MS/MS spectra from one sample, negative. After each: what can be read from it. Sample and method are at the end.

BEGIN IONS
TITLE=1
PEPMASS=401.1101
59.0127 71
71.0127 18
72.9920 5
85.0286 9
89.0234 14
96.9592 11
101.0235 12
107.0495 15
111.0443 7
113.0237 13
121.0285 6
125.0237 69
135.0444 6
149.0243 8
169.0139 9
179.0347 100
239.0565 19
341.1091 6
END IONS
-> Mass differences fit C6H10O5 to 239.0565. Ranked ion formulas (unconfirmed): C18H17N4O7- (90% of fragment height). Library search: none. Collision energy 27.5.

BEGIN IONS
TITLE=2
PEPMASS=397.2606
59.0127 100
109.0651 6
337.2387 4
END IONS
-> Ranked ion formulas (unconfirmed): C23H33N4O2- (69% of fragment height). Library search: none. Collision energy 27.5.

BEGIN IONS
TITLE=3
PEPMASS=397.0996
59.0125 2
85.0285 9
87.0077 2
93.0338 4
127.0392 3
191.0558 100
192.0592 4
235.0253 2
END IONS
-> Ranked ion formulas (unconfirmed): C15H17N4O9- (89% of fragment height). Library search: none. Collision energy 27.5.

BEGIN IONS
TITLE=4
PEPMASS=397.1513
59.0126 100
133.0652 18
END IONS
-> Best ion formula, uncertain: C19H25O9-. Collision energy 27.5.

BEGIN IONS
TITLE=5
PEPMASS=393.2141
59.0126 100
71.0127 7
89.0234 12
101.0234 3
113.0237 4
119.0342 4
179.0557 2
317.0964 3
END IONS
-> Ranked ion formulas (unconfirmed): C19H29N4O5- (88% of fragment height). The first would be C19H30N4O5 as [M-H]-. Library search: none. Collision energy 27.5.

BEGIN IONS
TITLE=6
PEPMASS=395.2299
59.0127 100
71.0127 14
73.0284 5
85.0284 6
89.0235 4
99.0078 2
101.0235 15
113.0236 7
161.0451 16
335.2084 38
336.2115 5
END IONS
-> Mass differences fit C2H4O2 to 335.2084. Ranked ion formulas (unconfirmed): C19H31N4O5- (81% of fragment height). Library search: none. Collision energy 27.5.

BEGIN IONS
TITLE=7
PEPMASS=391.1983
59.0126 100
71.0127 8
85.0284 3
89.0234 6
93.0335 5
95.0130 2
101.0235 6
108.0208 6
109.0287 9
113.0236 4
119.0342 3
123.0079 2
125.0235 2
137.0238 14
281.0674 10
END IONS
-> Low-mass fragments fit 108.0208 C4H2N3O-. Ranked ion formulas (unconfirmed): C19H27N4O5- (88% of fragment height). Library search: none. Collision energy 27.5.

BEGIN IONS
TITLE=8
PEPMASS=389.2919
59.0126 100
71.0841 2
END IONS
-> Ranked ion formulas (unconfirmed): C22H37N4O2- (66% of fragment height). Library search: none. Collision energy 27.5.

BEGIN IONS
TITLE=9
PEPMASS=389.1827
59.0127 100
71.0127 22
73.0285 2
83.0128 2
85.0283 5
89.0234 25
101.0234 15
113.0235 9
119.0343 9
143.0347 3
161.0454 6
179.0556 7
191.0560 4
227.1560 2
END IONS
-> Ranked ion formulas (unconfirmed): C19H25N4O5- (91% of fragment height). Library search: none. Collision energy 27.5.

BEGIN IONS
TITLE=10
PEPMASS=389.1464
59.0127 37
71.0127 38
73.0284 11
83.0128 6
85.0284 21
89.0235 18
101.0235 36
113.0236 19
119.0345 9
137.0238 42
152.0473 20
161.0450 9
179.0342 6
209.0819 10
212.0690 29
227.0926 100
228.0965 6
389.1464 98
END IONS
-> Ranked ion formulas (unconfirmed): C18H21N4O6- (89% of fragment height). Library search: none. Collision energy 27.5.

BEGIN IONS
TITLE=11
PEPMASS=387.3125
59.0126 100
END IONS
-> Best ion formula, uncertain: C22H43O5-. Collision energy 27.5.

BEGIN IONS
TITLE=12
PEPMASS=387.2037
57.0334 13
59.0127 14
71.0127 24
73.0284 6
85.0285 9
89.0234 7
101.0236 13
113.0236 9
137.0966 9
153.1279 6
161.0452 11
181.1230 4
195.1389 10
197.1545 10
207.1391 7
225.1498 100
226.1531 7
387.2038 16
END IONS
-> Ranked ion formulas (unconfirmed): C20H27N4O4- (86% of fragment height). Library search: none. Collision energy 27.5.

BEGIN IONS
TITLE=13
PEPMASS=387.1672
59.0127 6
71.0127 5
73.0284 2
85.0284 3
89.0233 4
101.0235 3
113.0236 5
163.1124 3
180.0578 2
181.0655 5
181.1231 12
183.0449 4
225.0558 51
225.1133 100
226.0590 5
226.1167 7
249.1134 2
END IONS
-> Likely formula C18H28O9 ([M-H]-, ion C18H27O9-). Estimated probability 0.73. Collision energy 27.5.
Annotated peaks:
113.0236 C5H5O3-
181.0655 C13H9O-
181.1231 C11H17O2-
225.1133 C12H17O4-

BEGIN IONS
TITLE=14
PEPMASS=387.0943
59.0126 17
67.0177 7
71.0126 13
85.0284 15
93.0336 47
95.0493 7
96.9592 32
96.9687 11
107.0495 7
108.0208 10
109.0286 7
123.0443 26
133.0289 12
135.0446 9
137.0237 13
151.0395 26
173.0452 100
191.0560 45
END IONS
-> Likely formula C16H20O11 ([M-H]-, ion C16H19O11-). Estimated probability 0.90. Collision energy 27.5.
Annotated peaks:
107.0495 C7H7O-
108.0208 C6H4O2-•
123.0443 C7H7O2-
133.0289 C8H5O2-
135.0446 C8H7O2-
137.0237 C7H5O3-
151.0395 C8H7O3-
173.0452 C7H9O5-
191.0560 C7H11O6-

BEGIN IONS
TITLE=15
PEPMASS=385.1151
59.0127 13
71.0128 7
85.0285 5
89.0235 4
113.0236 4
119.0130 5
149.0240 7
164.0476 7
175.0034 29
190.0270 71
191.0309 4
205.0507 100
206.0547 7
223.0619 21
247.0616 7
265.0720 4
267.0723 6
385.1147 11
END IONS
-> Likely formula C17H22O10 ([M-H]-, ion C17H21O10-). Likely class: Cinnamic acids and derivatives. Estimated probability 1.00. Collision energy 27.5.
Chance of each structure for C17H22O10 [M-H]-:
0.08 Sinapoylhexoside, COc1cc(C=CC(=O)OC2OC(CO)C(O)C(O)C2O)cc(OC)c1O
0.03 COc1cc(C=CC(=O)OC2C(CO)OC(O)C(O)C2O)cc(OC)c1O
0.03 COc1cc(C=CC(=O)OC2C(O)OC(CO)C(O)C2O)cc(OC)c1O (in silico)
0.86 other
Annotated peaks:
89.0235 C3H5O3-
113.0236 C5H5O3-
149.0240 C8H5O3-
190.0270 C10H6O4-•
205.0507 C11H9O4-
223.0619 C11H11O5-
247.0616 C13H11O5-
267.0723 C9H15O9-
385.1147 C17H21O10- (precursor)

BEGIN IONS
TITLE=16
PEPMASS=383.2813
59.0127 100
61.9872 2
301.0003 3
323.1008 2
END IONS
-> Ranked ion formulas (unconfirmed): C23H35N4O- (61% of fragment height). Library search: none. Collision energy 27.5.

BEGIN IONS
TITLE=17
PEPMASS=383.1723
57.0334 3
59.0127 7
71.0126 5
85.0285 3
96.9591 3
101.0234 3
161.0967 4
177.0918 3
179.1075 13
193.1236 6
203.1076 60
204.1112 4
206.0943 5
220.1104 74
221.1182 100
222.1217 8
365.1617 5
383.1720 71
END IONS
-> Reads as metal adduct ion. Estimated probability 0.50. Collision energy 27.5.

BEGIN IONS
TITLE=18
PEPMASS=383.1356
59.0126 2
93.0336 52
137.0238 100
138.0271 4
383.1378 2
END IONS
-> Ranked ion formulas (unconfirmed): C19H19N4O5- (85% of fragment height). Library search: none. Collision energy 27.5.

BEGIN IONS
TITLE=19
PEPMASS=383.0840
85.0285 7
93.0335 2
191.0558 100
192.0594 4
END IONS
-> Best ion formula, uncertain: C13H19O13-. Estimated probability 0.65. Collision energy 27.5.
Annotated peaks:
191.0558 C7H11O6-

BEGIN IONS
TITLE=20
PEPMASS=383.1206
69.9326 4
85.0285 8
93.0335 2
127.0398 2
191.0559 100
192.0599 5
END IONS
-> Possibly a dimer of the ion at 191.0559. Ranked ion formulas (unconfirmed): C15H19N4O8- (76% of fragment height). The first would be C15H20N4O8 as [M-H]-. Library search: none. Collision energy 27.5.

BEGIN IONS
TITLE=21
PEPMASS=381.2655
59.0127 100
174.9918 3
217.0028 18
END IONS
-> Ranked ion formulas (unconfirmed): C23H33N4O- (45% of fragment height). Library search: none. Collision energy 27.5.

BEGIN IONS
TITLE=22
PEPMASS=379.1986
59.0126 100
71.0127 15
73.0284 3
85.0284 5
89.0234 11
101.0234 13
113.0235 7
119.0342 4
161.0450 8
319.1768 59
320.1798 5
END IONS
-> Mass differences fit C2H4O2 to 319.1768. Ranked ion formulas (unconfirmed): C18H27N4O5- (82% of fragment height). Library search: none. Collision energy 27.5.

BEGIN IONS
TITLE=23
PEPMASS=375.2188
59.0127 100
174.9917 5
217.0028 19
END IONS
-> Ranked ion formulas (unconfirmed): C23H27N4O- (62% of fragment height). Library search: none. Collision energy 27.5.

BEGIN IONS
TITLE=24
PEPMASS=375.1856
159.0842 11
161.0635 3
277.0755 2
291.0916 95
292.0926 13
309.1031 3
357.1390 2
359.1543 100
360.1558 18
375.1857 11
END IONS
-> Ranked ion formulas (unconfirmed): C19H27N4O2S- (66% of fragment height). The first would be C19H28N4O2S as [M-H]-. Assuming C19H27N4O2S-: fragments: 359.1543 C18H23N4O2S-, 291.0916 C13H15N4O2S-, 159.0842 C8H15OS-. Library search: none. Collision energy 27.5.

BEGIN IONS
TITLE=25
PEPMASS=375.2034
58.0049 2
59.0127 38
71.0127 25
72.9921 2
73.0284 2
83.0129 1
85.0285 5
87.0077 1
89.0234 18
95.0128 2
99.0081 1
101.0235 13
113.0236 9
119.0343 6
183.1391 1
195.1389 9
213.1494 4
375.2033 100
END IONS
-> Ranked ion formulas (unconfirmed): C19H27N4O4- (93% of fragment height). The first would be C19H28N4O4 as [M-H]-. Assuming C19H27N4O4-: main product ions: 213.1494 C12H21O3-, 195.1389 C12H19O2-, 119.0343 C4H7O4-. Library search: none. Collision energy 27.5.

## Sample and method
Source given for the study: Vernicia fordii
MS platform: Q Exactive
Dataset: Reference metabolome of Vernicia fordii, several tissues, redundant spectra removed
